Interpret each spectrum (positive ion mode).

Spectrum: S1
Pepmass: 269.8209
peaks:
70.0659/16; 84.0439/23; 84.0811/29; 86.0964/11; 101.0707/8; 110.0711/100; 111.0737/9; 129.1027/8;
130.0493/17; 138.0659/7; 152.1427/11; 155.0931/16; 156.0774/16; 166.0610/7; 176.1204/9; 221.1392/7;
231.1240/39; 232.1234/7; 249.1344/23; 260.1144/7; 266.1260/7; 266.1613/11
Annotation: No confident formula. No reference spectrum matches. It comes off at 0.6 min.

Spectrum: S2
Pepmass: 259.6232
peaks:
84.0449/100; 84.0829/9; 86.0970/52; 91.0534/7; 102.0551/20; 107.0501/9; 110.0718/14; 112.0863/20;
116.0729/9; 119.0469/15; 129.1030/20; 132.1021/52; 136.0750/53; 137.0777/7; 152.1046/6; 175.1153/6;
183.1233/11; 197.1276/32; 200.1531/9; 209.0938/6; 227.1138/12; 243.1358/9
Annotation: No confident formula. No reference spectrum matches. It comes off at 0.7 min.

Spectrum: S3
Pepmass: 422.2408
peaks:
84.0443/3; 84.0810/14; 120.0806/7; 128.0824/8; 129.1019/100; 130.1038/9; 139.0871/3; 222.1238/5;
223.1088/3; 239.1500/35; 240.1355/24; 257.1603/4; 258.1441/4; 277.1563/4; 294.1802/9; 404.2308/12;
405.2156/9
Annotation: Mass differences fit H2O to 404.2308. Tentatively Gln-Lys-Phe, NCCCCC(NC(=O)C(N)CCC(N)=O)C(=O)NC(Cc1ccccc1)C(=O)O or a related isomer (C20H31N5O5, [M+H]+). Class: Polypeptides. It comes off at 0.5 min.
Chance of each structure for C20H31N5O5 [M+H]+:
Gln-Lys-Phe, NCCCCC(NC(=O)C(N)CCC(N)=O)C(=O)NC(Cc1ccccc1)C(=O)O: 0.61
none of these: 0.39

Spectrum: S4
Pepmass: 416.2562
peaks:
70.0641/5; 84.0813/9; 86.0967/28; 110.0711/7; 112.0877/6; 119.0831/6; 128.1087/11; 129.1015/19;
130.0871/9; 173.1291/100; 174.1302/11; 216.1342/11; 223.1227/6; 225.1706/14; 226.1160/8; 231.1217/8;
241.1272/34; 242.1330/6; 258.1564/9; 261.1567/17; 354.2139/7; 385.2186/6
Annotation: By mass alone: 130.0871 C6H12NO2+, 86.0967 C5H12N+, 84.0813 C5H10N+. Possible markers: 86.0967 (leucine or isoleucine immonium). No confident formula. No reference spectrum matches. It comes off at 0.8 min.

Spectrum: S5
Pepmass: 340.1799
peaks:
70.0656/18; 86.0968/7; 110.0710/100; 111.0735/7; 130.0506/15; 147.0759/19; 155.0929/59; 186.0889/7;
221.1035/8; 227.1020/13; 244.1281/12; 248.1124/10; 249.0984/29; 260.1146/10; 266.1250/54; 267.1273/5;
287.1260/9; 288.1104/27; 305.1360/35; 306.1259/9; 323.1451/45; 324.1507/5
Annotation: Likely metal adduct ion. It comes off at 1.0 min.

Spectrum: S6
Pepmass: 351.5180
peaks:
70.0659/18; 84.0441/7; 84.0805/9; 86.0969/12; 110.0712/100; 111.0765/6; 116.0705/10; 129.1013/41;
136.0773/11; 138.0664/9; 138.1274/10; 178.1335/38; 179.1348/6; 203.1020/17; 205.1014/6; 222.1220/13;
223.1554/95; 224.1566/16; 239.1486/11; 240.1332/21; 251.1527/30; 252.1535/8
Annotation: By mass alone: 116.0705 C5H10NO2+, 86.0969 C5H12N+, 70.0659 C4H8N+. Possible markers: 70.0659 (proline immonium). No confident formula. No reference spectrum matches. It comes off at 1.0 min.

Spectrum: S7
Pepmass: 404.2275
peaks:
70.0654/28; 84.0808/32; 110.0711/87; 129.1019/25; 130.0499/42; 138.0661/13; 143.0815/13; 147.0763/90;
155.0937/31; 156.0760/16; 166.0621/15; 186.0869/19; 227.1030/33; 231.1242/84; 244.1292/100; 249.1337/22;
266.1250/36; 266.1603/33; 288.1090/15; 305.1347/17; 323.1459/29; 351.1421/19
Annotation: By mass alone: 147.0763 C5H11N2O3+, 130.0499 C5H8NO3+, 84.0808 C5H10N+. Possible markers: 84.0808 (lysine or pipecolate immonium). No confident formula. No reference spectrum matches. It comes off at 0.6 min.

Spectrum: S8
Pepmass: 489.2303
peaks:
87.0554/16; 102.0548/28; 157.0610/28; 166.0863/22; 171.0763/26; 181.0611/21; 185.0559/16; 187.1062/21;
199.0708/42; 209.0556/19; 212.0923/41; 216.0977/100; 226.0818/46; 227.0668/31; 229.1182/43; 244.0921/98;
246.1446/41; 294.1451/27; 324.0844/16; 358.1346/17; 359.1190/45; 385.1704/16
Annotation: Fragment formulas: 244.0921 C9H14N3O5+, 216.0977 C8H14N3O4+. Tentatively CCC(C)C(NC(=O)C(CC(N)=O)NC(=O)C(CCC(=O)O)NC(=O)C(N)CC(N)=O)C(=O)O or a related isomer (C19H32N6O9, [M+H]+). It comes off at 1.0 min.
Chance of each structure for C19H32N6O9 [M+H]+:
CCC(C)C(NC(=O)C(CC(N)=O)NC(=O)C(CCC(=O)O)NC(=O)C(N)CC(N)=O)C(=O)O: 0.25
CC(C)CC(NC(=O)C(CC(N)=O)NC(=O)C(CCC(=O)O)NC(=O)C(N)CC(N)=O)C(=O)O (in silico): 0.08
none of these: 0.67

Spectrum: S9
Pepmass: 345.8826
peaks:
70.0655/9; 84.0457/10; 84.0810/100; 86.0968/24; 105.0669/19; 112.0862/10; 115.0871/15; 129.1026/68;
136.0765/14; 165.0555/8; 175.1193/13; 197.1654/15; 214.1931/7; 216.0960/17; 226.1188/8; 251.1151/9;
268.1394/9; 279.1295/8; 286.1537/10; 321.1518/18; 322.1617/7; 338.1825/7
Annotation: By mass alone: 115.0871 C5H11N2O+, 86.0968 C5H12N+, 84.0810 C5H10N+. Possible markers: 86.0968 (leucine or isoleucine immonium), 84.0810 (lysine or pipecolate immonium). No confident formula. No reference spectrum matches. It comes off at 0.9 min.

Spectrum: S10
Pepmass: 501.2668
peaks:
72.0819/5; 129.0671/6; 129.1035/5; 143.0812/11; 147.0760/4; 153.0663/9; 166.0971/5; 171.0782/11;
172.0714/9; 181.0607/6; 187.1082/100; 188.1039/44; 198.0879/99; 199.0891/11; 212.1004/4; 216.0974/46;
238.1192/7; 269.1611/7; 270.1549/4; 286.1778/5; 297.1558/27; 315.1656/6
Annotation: Peaks explained: 216.0974 C8H14N3O4+, 198.0879 C8H12N3O3+, 187.1082 C8H15N2O3+, 172.0714 C6H10N3O3+, 153.0663 C7H9N2O2+, 143.0812 C6H11N2O2+. Ion formula probably C21H37N6O8+. It comes off at 0.8 min.

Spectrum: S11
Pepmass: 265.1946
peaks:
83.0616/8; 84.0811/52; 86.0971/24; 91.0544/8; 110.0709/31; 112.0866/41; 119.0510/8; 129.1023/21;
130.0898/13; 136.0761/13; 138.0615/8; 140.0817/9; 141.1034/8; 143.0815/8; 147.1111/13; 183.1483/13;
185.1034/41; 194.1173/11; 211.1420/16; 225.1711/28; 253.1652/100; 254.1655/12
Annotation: By mass alone: 91.0544 C7H7+, 86.0971 C5H12N+. Possible markers: 86.0971 (leucine or isoleucine immonium). No confident formula. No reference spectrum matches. It comes off at 0.8 min.

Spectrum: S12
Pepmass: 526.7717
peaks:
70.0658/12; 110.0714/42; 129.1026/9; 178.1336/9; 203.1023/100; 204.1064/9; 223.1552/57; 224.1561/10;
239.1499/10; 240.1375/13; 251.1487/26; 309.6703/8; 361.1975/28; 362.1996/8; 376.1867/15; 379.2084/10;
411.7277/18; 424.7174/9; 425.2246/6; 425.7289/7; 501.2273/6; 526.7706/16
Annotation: By mass alone: 70.0658 C4H8N+. No confident formula. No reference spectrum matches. It comes off at 1.0 min.

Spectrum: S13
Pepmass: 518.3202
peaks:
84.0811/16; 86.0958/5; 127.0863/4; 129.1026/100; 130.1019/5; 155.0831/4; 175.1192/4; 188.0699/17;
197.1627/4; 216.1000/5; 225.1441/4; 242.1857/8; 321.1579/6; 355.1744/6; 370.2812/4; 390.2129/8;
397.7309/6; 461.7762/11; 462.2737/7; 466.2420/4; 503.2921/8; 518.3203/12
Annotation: By mass alone: 84.0811 C5H10N+. Possible markers: 84.0811 (lysine or pipecolate immonium). No confident formula. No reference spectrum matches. It comes off at 0.9 min.

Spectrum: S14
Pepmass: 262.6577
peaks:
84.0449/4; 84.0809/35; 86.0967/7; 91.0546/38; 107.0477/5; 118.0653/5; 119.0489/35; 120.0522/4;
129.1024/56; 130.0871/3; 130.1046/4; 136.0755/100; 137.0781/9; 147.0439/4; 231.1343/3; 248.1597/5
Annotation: No confident formula. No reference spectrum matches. It comes off at 0.7 min.

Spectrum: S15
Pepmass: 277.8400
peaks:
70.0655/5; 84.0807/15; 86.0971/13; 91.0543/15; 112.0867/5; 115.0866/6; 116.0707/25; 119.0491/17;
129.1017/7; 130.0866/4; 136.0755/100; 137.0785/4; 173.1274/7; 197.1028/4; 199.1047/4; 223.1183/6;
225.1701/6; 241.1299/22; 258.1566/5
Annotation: No confident formula. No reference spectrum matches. It comes off at 0.7 min.

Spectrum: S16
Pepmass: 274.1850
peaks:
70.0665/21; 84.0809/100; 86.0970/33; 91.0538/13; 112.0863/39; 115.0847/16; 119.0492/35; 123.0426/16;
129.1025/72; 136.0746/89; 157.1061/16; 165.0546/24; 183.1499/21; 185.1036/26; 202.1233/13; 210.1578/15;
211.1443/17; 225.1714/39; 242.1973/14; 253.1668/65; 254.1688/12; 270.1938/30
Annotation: By mass alone: 112.0863 C5H10N3+, 86.0970 C5H12N+, 84.0809 C5H10N+. Possible markers: 86.0970 (leucine or isoleucine immonium), 84.0809 (lysine or pipecolate immonium). No confident formula. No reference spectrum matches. It comes off at 1.2 min.

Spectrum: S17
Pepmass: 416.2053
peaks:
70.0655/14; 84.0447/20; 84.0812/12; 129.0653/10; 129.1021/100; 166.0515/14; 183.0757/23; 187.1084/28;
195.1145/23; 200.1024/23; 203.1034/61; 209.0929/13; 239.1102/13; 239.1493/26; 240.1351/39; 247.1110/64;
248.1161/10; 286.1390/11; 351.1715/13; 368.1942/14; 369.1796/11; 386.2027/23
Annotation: By mass alone: 84.0812 C5H10N+, 84.0447 C4H6NO+, 70.0655 C4H8N+. Possible markers: 84.0447 (glutamate or glutamine fragment). No confident formula. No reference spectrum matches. It comes off at 0.6 min.

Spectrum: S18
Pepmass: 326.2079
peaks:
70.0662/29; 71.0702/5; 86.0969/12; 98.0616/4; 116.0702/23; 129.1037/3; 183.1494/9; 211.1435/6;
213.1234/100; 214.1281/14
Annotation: Tentatively Ile-Pro-Pro, CCC(C)C(N)C(=O)N1CCCC1C(=O)N1CCCC1C(=O)O or a related isomer (C16H27N3O4, [M+H]+). It comes off at 0.9 min.
Chance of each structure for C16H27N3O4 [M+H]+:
Ile-Pro-Pro, CCC(C)C(N)C(=O)N1CCCC1C(=O)N1CCCC1C(=O)O: 0.34
Leu-Pro-Pro, CC(C)CC(N)C(=O)N1CCCC1C(=O)N1CCCC1C(=O)O: 0.30
none of these: 0.36

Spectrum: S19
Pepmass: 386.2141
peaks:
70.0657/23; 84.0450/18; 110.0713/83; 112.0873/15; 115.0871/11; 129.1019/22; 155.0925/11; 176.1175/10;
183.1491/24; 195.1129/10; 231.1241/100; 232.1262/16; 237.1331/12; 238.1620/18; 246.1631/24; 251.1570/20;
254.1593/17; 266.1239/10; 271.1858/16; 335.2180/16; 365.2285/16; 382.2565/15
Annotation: By mass alone: 115.0871 C5H11N2O+, 84.0450 C4H6NO+, 70.0657 C4H8N+. Possible markers: 84.0450 (glutamate or glutamine fragment), 70.0657 (proline immonium). No confident formula. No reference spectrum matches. It comes off at 0.7 min.

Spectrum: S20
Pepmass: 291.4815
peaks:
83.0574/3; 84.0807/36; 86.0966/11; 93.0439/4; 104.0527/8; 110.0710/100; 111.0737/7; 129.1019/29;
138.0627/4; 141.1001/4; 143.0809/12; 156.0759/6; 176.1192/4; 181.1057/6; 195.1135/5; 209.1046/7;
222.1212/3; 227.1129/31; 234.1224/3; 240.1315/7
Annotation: By mass alone: 86.0966 C5H12N+, 84.0807 C5H10N+. Possible markers: 84.0807 (lysine or pipecolate immonium). No confident formula. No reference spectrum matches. It comes off at 1.2 min.

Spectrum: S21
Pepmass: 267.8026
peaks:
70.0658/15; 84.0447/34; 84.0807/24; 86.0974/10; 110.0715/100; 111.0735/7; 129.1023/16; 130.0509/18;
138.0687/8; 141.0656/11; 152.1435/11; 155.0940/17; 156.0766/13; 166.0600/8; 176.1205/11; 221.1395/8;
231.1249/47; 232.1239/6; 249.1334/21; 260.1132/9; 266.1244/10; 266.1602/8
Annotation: No confident formula. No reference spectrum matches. It comes off at 0.6 min.

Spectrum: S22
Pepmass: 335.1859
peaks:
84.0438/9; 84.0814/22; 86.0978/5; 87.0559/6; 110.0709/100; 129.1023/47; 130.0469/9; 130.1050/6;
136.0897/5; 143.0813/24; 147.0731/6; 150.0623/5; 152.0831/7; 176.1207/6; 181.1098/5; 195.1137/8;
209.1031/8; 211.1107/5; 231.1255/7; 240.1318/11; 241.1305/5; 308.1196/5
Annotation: By mass alone: 143.0813 C6H11N2O2+, 110.0709 C5H8N3+, 84.0814 C5H10N+. Possible markers: 110.0709 (histidine immonium), 84.0814 (lysine or pipecolate immonium). No confident formula. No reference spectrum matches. It comes off at 0.8 min.

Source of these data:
Source given for the study: food metagenome
Instrument: maXis
Extract: ethanol
Material: food and beverage
Method: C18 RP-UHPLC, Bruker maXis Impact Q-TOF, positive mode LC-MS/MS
Dataset: Global Foodomics dataset 3500
